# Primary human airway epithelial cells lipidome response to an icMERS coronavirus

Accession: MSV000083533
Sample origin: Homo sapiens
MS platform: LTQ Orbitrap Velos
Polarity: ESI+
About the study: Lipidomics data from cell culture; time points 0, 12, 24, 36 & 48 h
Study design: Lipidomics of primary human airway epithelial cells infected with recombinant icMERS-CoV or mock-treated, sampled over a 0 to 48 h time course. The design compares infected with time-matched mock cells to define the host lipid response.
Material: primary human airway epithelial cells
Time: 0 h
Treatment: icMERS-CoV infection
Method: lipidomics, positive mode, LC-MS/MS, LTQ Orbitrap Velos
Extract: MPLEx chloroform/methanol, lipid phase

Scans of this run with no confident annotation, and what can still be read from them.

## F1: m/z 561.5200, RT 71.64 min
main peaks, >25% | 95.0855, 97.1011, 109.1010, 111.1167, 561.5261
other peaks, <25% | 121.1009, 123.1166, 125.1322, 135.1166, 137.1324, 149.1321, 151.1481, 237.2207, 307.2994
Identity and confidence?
By mass alone: 149.1321 C11H17+, 137.1324 C10H17+, 135.1166 C10H15+, 125.1322 C9H17+, 123.1166 C9H15+, 121.1009 C9H13+, 111.1167 C8H15+, 109.1010 C8H13+, 97.1011 C7H13+, 95.0855 C7H11+. Tentative formulas, best first: C32H69N2O5+ 0.46; C37H69O3+ 0.15.

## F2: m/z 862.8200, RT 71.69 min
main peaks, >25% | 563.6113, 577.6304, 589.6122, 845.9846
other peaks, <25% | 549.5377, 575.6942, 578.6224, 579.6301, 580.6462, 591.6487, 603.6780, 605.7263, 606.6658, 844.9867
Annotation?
Best ion formula, uncertain: C55H108NO5+.
Assigned peaks: m/z 603.6780 C43H87+; m/z 578.6224 C39H80NO+; m/z 577.6304 C40H81O+; m/z 563.6113 C39H79O+

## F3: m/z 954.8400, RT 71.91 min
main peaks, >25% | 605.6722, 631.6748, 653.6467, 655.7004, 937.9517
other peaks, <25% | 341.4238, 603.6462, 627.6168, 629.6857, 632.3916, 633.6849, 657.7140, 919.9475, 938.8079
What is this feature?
Best ion formula, uncertain: C61H112NO6+. Class: Glycerolipids. A better scan would help confirm this.
Assigned peaks: m/z 631.6748 C44H87O+; m/z 603.6462 C42H83O+

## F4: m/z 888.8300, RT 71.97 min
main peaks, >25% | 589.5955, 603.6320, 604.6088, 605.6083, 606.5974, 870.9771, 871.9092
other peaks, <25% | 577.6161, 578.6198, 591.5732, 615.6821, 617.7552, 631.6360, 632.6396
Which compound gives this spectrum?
Best ion formula, uncertain: C57H110NO5+. A better scan would help confirm this.

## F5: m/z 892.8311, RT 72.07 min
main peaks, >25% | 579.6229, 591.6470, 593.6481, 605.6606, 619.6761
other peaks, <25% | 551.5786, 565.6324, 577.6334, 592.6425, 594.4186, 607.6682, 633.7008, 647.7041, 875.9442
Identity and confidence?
Best ion formula, uncertain: C56H110NO6+.
Assigned peaks: m/z 619.6761 C43H87O+; m/z 605.6606 C42H85O+; m/z 591.6470 C41H83O+

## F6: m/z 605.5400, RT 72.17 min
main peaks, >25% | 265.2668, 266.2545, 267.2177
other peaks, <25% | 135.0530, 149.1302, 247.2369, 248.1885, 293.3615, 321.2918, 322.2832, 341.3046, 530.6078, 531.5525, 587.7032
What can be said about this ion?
Best ion formula, uncertain: C39H71O4+. The selected precursor is its M+2 isotope peak.

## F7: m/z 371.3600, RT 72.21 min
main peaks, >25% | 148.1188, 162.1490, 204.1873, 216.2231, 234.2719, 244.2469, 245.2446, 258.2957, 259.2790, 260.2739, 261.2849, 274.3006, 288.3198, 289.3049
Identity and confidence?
By mass alone: 162.1490 C8H20NO2+.

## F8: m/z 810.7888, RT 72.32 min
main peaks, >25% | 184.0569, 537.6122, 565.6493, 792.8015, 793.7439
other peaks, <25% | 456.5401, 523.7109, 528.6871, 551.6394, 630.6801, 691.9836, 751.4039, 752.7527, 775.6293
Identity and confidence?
Best ion formula, uncertain: C51H104NO5+.

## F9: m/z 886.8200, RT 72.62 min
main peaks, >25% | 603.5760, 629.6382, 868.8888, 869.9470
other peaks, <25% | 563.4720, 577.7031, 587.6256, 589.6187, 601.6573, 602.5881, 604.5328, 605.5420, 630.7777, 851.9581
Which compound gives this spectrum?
Best ion formula, uncertain: C57H108NO5+. Another ion of the same compound would help confirm this.

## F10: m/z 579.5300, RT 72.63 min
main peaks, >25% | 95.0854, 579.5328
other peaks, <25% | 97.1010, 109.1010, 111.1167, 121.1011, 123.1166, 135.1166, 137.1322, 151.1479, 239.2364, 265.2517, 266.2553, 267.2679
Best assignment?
By mass alone: 151.1479 C11H19+, 137.1322 C10H17+, 135.1166 C10H15+, 123.1166 C9H15+, 121.1011 C9H13+, 111.1167 C8H15+, 109.1010 C8H13+, 97.1010 C7H13+, 95.0854 C7H11+. Tentative formulas, best first: C37H71O4+ 0.26.

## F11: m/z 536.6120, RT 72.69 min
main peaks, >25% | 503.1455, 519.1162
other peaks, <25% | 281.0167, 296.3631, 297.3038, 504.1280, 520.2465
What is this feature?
Best ion formula, uncertain: C37H78N+.

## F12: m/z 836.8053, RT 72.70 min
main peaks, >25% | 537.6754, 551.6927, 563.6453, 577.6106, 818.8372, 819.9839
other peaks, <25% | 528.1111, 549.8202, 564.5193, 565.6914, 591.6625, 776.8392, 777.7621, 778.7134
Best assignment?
Best ion formula, uncertain: C53H106NO5+.

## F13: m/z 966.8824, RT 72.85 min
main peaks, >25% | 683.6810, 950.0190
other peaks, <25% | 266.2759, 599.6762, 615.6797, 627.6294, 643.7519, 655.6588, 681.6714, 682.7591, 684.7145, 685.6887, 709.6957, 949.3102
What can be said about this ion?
Best ion formula, uncertain: C63H116NO5+.
Assigned peaks: m/z 681.6714 C44H89O4+; m/z 655.6588 C42H87O4+; m/z 627.6294 C40H83O4+; m/z 615.6797 C44H87+

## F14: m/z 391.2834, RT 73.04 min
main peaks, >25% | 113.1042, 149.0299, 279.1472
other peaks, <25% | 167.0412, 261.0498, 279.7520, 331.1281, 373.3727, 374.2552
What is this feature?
Best ion formula, uncertain: C24H39O4+. The call may need more than this one scan. Much of the strong signal is not assigned to this ion.

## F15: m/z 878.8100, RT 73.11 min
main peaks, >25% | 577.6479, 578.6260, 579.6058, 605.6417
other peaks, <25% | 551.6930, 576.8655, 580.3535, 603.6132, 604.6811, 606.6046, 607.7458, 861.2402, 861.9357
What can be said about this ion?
Composition C55H108NO6+; not identified further. Class: Glycerolipids. A better scan would help confirm this.
Assigned peaks: m/z 579.6058 C39H79O2+; m/z 578.6260 C39H80NO+

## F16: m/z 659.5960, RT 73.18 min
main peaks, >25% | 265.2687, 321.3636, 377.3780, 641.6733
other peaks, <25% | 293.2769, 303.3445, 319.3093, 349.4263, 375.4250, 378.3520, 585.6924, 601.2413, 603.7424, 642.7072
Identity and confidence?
Best ion formula, uncertain: C43H79O4+.

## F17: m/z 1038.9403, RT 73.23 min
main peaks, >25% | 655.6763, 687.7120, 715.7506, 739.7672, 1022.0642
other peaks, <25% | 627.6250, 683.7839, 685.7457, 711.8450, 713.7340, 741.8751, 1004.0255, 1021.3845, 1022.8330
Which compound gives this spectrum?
Best ion formula, uncertain: C67H124NO6+.

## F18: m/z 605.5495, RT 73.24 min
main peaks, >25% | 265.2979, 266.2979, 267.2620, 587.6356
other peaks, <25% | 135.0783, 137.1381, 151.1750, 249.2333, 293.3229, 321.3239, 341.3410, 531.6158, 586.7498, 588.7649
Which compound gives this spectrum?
Best ion formula, uncertain: C39H73O4+.

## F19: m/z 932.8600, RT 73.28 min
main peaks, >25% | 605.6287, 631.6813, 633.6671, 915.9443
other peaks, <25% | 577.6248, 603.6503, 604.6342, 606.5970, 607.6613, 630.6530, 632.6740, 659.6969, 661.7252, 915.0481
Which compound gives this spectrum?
Best ion formula, uncertain: C59H114NO6+.

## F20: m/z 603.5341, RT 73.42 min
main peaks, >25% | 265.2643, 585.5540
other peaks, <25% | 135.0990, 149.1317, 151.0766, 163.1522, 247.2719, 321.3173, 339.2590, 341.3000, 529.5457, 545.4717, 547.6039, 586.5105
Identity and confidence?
Composition C39H71O4+; not identified further. A better scan would help confirm this. Much of the strong signal is not assigned to this ion.

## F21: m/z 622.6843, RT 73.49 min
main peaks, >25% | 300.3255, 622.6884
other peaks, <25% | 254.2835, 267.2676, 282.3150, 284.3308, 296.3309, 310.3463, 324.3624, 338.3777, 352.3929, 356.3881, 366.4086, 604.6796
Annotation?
Best ion formula, uncertain: C42H88NO+.
Assigned peaks: m/z 622.6884 C42H88NO+ precursor; m/z 366.4086 C25H52N+; m/z 356.3881 C23H50NO+; m/z 352.3929 C24H50N+; m/z 338.3777 C23H48N+; m/z 310.3463 C21H44N+; m/z 300.3255 C19H42NO+; m/z 296.3309 C20H42N+; m/z 282.3150 C19H40N+; m/z 254.2835 C17H36N+

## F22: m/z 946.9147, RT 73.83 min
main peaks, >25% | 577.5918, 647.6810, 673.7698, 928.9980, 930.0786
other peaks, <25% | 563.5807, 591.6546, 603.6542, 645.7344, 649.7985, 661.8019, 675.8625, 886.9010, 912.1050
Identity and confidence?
Best ion formula, uncertain: C61H120NO5+.

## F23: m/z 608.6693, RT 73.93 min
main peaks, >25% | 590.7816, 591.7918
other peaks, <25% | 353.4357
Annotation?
Best ion formula, uncertain: C41H86NO+.

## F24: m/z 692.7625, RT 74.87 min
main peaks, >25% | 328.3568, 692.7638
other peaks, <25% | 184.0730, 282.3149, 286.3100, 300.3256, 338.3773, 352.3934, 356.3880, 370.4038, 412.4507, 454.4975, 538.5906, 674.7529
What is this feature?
Tentative formulas, best first: C47H98NO+ 0.54. Under C47H98NO+: fragments: 674.7529 C47H96N+, 538.5906 C36H76NO+, 454.4975 C30H64NO+, 412.4507 C27H58NO+, 370.4038 C24H52NO+, 356.3880 C23H50NO+, 352.3934 C24H50N+, 338.3773 C23H48N+, 328.3568 C21H46NO+, 300.3256 C19H42NO+, 286.3100 C18H40NO+, 282.3149 C19H40N+.

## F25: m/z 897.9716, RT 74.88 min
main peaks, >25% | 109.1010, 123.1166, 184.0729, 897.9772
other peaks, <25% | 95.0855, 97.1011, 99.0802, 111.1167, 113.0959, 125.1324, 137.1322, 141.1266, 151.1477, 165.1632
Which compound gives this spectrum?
By mass alone: 165.1632 C12H21+, 151.1477 C11H19+, 137.1322 C10H17+, 125.1324 C9H17+, 123.1166 C9H15+, 111.1167 C8H15+, 109.1010 C8H13+, 97.1011 C7H13+, 95.0855 C7H11+.

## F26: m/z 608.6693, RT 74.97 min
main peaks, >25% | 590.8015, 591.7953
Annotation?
Best ion formula, uncertain: C41H86NO+. A better scan would help confirm this.

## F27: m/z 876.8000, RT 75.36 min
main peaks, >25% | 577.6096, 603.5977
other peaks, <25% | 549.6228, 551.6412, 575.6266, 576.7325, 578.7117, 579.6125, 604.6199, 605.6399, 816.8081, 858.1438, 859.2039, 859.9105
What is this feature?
Composition C55H106NO6+; not identified further. A better scan would help confirm this.

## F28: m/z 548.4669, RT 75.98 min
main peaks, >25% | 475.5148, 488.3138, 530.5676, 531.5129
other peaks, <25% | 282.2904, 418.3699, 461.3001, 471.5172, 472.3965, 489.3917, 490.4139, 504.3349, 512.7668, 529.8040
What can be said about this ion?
Composition C34H62NO4+; not identified further. A better scan would help confirm this. Much of the strong signal is not assigned to this ion.

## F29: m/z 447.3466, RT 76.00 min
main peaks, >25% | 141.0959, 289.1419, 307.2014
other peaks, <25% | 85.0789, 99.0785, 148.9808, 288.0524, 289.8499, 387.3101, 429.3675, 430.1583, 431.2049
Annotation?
Best ion formula, uncertain: C28H47O4+. Much of the strong signal is not assigned to this ion.
